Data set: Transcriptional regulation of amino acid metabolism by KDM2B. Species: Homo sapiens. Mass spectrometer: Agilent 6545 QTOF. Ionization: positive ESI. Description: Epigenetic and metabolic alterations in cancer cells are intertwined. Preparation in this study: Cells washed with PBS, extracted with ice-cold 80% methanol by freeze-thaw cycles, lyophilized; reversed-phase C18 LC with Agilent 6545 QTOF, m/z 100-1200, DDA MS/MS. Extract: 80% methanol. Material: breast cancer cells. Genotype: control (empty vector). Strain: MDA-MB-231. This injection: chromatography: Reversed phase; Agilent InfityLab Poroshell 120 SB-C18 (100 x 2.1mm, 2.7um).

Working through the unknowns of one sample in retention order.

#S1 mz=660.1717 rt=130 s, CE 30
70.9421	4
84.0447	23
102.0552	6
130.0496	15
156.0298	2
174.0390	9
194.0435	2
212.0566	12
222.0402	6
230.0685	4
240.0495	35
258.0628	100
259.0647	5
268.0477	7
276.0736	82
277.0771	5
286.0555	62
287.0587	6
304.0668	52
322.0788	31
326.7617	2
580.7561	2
Best ion formula, uncertain: C22H34N3O20+. Another ion of the same compound would help confirm this.

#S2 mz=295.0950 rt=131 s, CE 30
56.0502	26 [C3H6N+]
74.0608	19 [C3H8NO+]
84.0813	15 [C5H10N+]
102.0562	6 [C4H8NO2+]
116.0710	6 [C5H10NO2+]
120.0812	19 [C8H10N+]
129.1024	23 [C6H13N2O+]
130.0875	13 [C6H12NO2+]
147.1124	35 [C6H15N2O2+]
148.0425	61 [C5H10NO2S+]
152.0377	15 [C4H10NO3S+]
166.0506	8 [C8H8NO3+]
167.0454	6 [C7H7N2O3+]
185.0567	39 [C7H9N2O4+]
203.0654	17
208.8853	8
226.8945	11
231.0977	100 [C9H15N2O5+ loss of CH4OS]
249.0915	16 [C9H17N2O4S+ loss of CH2O2]
267.8820	22
285.8952	7
295.0980	8 [C10H19N2O6S+ precursor]
Likely formula C10H18N2O6S ([M+H]+, ion C10H19N2O6S+). Class: Carboxylic acids and derivatives. Estimated probability 0.88.

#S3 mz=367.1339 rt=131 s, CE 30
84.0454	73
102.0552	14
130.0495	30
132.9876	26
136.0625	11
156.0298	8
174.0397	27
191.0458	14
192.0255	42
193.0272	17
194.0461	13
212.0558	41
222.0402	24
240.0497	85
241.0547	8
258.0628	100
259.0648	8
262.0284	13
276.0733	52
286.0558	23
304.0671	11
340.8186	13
Best ion formula, uncertain: C13H24N3O7S+. What was isolated is the M+1 isotope of that ion. Estimated probability 0.61.

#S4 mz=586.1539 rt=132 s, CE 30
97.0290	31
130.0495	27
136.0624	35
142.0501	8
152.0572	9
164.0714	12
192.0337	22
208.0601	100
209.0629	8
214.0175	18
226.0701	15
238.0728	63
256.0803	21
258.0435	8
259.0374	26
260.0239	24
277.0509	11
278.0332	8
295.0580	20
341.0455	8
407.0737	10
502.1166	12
By mass alone: 142.0501 C6H8NO3+, 136.0624 C5H6N5+, 97.0290 C5H5O2+. Often a marker: 136.0624 (protonated adenine); isomers are possible.

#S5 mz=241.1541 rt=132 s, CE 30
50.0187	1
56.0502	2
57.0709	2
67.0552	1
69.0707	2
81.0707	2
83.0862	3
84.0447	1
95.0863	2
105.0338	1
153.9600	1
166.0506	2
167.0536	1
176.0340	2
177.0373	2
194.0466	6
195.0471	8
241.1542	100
Ion formula C12H21N2O3+; adduct and structure open. This scan alone may not settle the call.

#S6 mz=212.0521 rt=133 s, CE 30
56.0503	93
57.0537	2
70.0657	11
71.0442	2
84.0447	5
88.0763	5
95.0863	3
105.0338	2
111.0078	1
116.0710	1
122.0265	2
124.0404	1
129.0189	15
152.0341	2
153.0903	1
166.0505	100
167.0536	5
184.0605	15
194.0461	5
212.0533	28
By mass alone: 129.0189 C5H5O4+, 88.0763 C4H10NO+, 70.0657 C4H8N+.

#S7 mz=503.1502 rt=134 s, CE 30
84.0448	14 [C4H6NO+]
102.0551	3
119.0495	3
123.0441	5 [C7H7O2+]
130.0497	7 [C5H8NO3+]
136.0760	63 [C8H10NO+]
137.0796	2
147.0450	5 [C9H7O2+]
165.0546	95 [C9H9O3+]
166.0588	4
174.0398	5 [C6H8NO5+]
182.0824	100 [C9H12NO3+]
183.0845	5
194.0461	4
212.0561	12 [C9H10NO5+]
222.0399	7 [C10H8NO5+]
240.0498	22
258.0594	29
259.0647	2
276.0696	15
286.0562	7 [C11H12NO8+]
304.0675	3
Best ion formula, uncertain: C20H27N2O13+. Estimated probability 0.58.
Structure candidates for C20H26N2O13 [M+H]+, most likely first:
- O=C(O)CCC(NC(=O)C(O)C(O)C(O)C(O)C(=O)O)C(=O)NC(Cc1ccc(O)cc1)C(=O)O (in silico): 0.13
- none of these: 0.87

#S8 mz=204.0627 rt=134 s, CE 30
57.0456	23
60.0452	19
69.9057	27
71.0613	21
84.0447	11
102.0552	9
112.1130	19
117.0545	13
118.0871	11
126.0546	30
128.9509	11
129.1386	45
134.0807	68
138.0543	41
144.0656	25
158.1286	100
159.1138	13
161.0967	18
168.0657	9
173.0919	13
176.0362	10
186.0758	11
Ion formula C9H11NNaO3+; adduct and structure open. Another ion of the same compound would help confirm this.

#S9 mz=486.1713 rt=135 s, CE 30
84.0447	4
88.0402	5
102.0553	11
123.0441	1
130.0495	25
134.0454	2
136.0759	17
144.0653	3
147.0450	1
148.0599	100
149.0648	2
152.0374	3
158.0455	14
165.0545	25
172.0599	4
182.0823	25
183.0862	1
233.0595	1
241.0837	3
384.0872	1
By mass alone: 158.0455 C6H8NO4+, 136.0759 C8H10NO+, 102.0553 C4H8NO2+, 88.0402 C3H6NO2+. Often a marker: 136.0759 (tyrosine immonium); isomers are possible.

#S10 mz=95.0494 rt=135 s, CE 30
51.0240	2 [C4H3+ loss of C2H4O]
53.0395	15 [C4H5+ loss of C2H2O]
55.0552	2
62.9908	2
65.0395	1 [C5H5+ loss of CH2O]
67.0552	9 [C5H7+ loss of CO]
68.0504	3
77.0390	2 [C6H5+ loss of H2O]
95.0494	100 [C6H7O+ precursor]
Tentatively Phenol, Oc1ccccc1 (C6H6O, [M+H]+). Estimated probability 0.66.
Structure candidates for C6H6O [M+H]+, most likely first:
- Phenol, Oc1ccccc1: 0.66
- bicyclo[2.2.0]hex-5-en-2-one, O=C1CC2C=CC12: 0.05
- tricyclo[3.1.0.02,6]hexan-3-one, O=C1CC2C3C1C23: 0.04
- none of these: 0.25

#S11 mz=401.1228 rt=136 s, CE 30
88.0221	5 [C3H6NS+]
97.0291	100 [C5H5O2+]
98.0321	3
99.0442	3
130.0508	1
132.0123	1
134.0276	16 [C4H8NO2S+]
136.0623	66 [C5H6N5+]
137.0669	2
150.0219	8
164.0573	2
165.0545	6 [C9H9O3+]
175.0441	1
182.0823	5 [C9H12NO3+]
204.0680	2
238.0380	4
250.0934	1
256.0498	4
266.0691	6
300.0742	3
401.1267	2 [C14H21N6O6S+ precursor]
Tentatively Nc1ncnc2c1ncn2C1OC(CS(=O)CCC(N)C(=O)O)C(O)C1O (C14H20N6O6S, [M+H]+). Estimated probability 0.64.
Structure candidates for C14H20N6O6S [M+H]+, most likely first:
- Nc1ncnc2c1ncn2C1OC(CS(=O)CCC(N)C(=O)O)C(O)C1O: 0.64
- none of these: 0.36

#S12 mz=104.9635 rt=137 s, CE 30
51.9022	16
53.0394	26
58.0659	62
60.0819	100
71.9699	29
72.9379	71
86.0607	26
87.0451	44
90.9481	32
Probably not a sample metabolite as such: iron adduct ion, FeCH5O2+. Estimated probability 0.97.

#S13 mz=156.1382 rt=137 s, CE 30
58.0660	100 [C3H8N+ loss of C6H10O]
59.0692	3
67.0552	5 [C5H7+ loss of C4H11NO]
69.0707	4 [C5H9+ loss of C4H9NO]
71.0499	3
72.0452	4
72.8824	2
79.0550	3
81.0707	5 [C6H9+ loss of C3H9NO]
83.0496	8 [C5H7O+ loss of C4H11N]
85.0765	3
93.0708	5 [C7H9+ loss of C2H9NO]
95.0863	4
97.0653	10 [C6H9O+ loss of C3H9N]
99.0443	2
109.1014	4 [C8H13+ loss of CH5NO]
110.0720	8
111.0810	8 [C7H11O+ loss of C2H7N]
121.1024	3
138.0560	4
139.0755	4
156.1388	54 [C9H18NO+ precursor]
Likely Triacetonamine, CC1(C)CC(=O)CC(C)(C)N1 (C9H17NO, [M+H]+). Estimated probability 0.82.
Structure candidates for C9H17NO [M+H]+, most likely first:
- Triacetonamine, CC1(C)CC(=O)CC(C)(C)N1: 0.82
- none of these: 0.18

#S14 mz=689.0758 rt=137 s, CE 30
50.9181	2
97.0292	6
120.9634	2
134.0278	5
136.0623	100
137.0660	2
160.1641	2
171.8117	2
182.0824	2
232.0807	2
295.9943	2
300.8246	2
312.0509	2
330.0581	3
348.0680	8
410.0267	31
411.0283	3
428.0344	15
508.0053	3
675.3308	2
By mass alone: 136.0623 C5H6N5+, 97.0292 C5H5O2+. Often a marker: 136.0623 (protonated adenine); isomers are possible.

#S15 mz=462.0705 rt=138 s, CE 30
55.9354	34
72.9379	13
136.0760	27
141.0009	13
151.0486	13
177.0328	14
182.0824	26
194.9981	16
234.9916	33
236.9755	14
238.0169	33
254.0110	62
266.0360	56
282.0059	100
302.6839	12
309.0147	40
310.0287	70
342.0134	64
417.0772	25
Probably not a sample metabolite as such: iron adduct ion, FeC13H28NO11S+. Estimated probability 0.57.

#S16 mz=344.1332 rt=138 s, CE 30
97.0292	6 [C5H5O2+]
107.0490	4
127.0393	12 [C6H7O3+]
136.0760	20 [C8H10NO+]
144.0659	7 [C6H10NO3+]
148.0753	16 [C9H10NO+]
152.0325	4
161.0676	5
165.0546	33 [C9H9O3+]
170.0420	7
182.0823	48 [C9H12NO3+]
194.0819	21 [C10H12NO3+]
215.0153	5
260.0920	7 [C14H14NO4+ loss of CH8O4]
262.1086	8 [C14H16NO4+ loss of CH6O4]
280.1201	66
281.1228	5
298.1312	7
308.1148	100 [C15H18NO6+ loss of 2 H2O]
309.1184	9
326.1238	83 [C15H20NO7+ loss of H2O]
327.1262	7
Likely N-Fructosyl tyrosine, O=C(O)C(Cc1ccc(O)cc1)NCC1(O)OC(CO)C(O)C1O or a close isomer (C15H21NO8, [M+H]+). Estimated probability 0.74.
Structure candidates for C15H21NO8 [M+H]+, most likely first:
- N-(1-deoxy-fructopyranos-1-yl)-tyrosine betaine, O=C(O)C(Cc1ccc(O)cc1)NCC1(O)OCC(O)C(O)C1O: 0.15
- N-Fructosyl tyrosine, O=C(O)C(Cc1ccc(O)cc1)NCC1(O)OC(CO)C(O)C1O: 0.11
- O=C(O)C(Cc1ccc(O)cc1)NCC(=O)C(O)C(O)C(O)CO: 0.03
- none of these: 0.71

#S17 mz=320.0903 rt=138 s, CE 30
58.9960	2
68.0504	3
76.0224	45 [C2H6NS+]
84.0454	17 [C4H6NO+]
88.0221	80 [C3H6NS+]
114.0551	57 [C5H8NO2+]
115.0589	3
116.0177	4 [C4H6NOS+]
130.0509	3
142.0498	100 [C6H8NO3+]
143.0541	4
144.0111	10 [C5H6NO2S+]
145.0613	2
162.0217	72
163.0260	2
174.0221	18 [C6H8NO3S+]
179.0490	79 [C5H11N2O3S+]
180.0511	2
191.0480	95
192.0515	3
292.2767	1
Likely formula C11H17N3O6S ([M+H]+, ion C11H18N3O6S+). Estimated probability 0.86.
Structure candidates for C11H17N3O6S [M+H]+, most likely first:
- NC(CSCN1C(=O)CCC1C(=O)O)C(=O)NCC(=O)O: 0.19
- none of these: 0.81

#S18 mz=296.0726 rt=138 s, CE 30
58.9960	4
72.0452	2
76.0224	44 [C2H6NS+]
90.0556	33 [C3H8NO2+]
100.0219	8 [C4H6NS+]
116.9836	4 [C4H5S2+]
128.0172	3
130.0326	3
134.0100	36 [C4H8NS2+]
143.9934	2
145.0429	22 [C5H9N2OS+]
157.0441	3
158.0268	3
162.0040	22 [C5H8NOS2+]
176.0380	12 [C6H10NO3S+]
179.0310	100 [C5H11N2OS2+]
180.0327	3
189.9982	3
193.0651	37 [C6H13N2O3S+]
203.0476	5
207.0249	32
267.8813	3
[M+H]+ of C9H17N3O4S2; a weak lead is Cys-Cys-Ala, CC(NC(=O)C(CS)NC(=O)C(N)CS)C(=O)O or something close to it. Class: Carboxylic acids and derivatives. Estimated probability 0.61.
Structure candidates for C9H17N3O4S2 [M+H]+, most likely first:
- Cys-Cys-Ala, CC(NC(=O)C(CS)NC(=O)C(N)CS)C(=O)O: 0.61
- none of these: 0.39

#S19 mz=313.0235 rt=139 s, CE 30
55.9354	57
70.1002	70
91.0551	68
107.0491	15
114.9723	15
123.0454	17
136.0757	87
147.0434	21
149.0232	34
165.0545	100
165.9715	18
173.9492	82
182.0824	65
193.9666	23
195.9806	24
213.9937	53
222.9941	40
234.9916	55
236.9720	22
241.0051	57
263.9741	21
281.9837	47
Probably not a sample metabolite as such: iron adduct ion, FeC12H14N2O3Na+. This scan alone may not settle the call. Estimated probability 0.70.

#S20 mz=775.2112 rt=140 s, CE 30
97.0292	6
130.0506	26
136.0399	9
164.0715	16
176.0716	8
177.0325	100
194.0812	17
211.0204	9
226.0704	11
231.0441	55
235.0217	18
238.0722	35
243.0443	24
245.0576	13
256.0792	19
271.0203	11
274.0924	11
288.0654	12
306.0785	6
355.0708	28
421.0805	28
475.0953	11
By mass alone: 130.0506 C5H8NO3+, 97.0292 C5H5O2+.

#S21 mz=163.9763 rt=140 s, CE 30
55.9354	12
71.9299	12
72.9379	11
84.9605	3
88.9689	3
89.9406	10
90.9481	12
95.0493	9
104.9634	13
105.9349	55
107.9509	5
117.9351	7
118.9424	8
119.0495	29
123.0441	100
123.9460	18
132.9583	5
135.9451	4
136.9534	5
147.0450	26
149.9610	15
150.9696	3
Reads as inorganic or metal-containing ion. Estimated probability 0.80.

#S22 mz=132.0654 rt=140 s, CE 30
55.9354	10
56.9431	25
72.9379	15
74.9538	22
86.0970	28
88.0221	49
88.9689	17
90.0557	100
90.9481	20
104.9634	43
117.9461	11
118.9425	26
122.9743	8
Likely formula C5H9NO3 ([M+H]+, ion C5H10NO3+). Some main peaks are unassigned, so the spectrum may be mixed.
